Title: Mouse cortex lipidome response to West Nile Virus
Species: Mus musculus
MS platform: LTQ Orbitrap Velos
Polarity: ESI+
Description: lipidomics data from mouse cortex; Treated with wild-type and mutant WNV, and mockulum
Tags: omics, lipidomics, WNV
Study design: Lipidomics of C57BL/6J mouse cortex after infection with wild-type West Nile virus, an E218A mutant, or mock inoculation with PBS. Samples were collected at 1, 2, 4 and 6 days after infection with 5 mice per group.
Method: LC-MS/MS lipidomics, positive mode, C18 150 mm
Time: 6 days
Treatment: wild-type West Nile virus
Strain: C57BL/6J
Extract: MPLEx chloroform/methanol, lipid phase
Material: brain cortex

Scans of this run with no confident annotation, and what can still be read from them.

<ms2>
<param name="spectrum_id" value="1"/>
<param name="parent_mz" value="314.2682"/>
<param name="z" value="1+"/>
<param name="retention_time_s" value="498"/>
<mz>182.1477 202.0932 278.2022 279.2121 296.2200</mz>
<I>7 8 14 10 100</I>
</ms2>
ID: Ion formula C18H36NO3+; adduct and structure open. A better scan would help confirm this. Much of the strong signal is not assigned to this ion.

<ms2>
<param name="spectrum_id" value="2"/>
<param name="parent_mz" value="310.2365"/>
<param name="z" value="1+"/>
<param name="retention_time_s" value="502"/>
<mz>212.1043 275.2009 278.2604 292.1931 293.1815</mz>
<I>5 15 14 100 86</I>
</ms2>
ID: Ion formula C18H32NO3+; adduct and structure open. A better scan would help confirm this. Much of the strong signal is not assigned to this ion.

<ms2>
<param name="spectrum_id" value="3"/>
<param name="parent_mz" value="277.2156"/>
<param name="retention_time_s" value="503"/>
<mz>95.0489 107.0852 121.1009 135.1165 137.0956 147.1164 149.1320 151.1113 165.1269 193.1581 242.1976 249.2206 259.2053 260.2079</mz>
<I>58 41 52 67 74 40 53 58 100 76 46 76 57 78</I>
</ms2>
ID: Losses from the precursor: H2O to 259.2053, CO to 249.2206. Small ions: 165.1269 C11H17O+, 151.1113 C10H15O+, 149.1320 C11H17+, 147.1164 C11H15+, 137.0956 C9H13O+, 135.1165 C10H15+, 121.1009 C9H13+, 107.0852 C8H11+, 95.0489 C6H7O+. No confident formula. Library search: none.

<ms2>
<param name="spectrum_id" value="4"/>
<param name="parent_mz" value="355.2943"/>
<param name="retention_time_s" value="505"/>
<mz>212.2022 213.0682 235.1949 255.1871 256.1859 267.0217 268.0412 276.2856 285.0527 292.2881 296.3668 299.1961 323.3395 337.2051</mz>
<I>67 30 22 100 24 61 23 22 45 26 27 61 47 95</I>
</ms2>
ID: Tentative composition C20H39N2O3+. A better scan would help confirm this. Much of the strong signal is not assigned to this ion.

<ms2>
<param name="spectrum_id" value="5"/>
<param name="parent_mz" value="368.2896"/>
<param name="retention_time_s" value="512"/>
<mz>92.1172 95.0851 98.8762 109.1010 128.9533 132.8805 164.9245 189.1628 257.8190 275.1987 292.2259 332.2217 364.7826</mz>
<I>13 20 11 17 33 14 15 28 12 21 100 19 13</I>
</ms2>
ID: Small ions: 109.1010 C8H13+, 95.0851 C7H11+. No confident formula. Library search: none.

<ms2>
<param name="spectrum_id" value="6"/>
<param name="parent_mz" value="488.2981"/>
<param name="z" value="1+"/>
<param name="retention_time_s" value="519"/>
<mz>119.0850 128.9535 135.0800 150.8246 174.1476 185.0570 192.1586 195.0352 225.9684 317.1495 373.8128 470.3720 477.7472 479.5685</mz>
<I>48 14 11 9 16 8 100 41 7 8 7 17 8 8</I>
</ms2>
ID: Tentative composition C28H42NO6+. (p = 0.55).
Annotated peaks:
  119.0850: C9H11+
  135.0800: C9H11O+
  174.1476: C9H20NO2+
  192.1586: C9H22NO3+

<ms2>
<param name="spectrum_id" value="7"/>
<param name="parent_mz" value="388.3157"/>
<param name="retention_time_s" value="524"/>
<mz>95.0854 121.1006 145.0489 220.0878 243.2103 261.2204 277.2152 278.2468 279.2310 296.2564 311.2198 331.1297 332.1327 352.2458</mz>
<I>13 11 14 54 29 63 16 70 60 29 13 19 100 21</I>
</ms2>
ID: Small ions: 121.1006 C9H13+, 95.0854 C7H11+. No confident formula. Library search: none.

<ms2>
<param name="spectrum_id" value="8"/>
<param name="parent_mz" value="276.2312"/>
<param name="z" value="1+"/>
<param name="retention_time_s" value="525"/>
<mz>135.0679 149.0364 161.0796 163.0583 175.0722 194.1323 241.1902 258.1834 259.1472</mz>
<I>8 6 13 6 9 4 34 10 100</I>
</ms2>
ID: Ion formula C18H30NO+; adduct and structure open. A better scan would help confirm this. Much of the strong signal is not assigned to this ion.
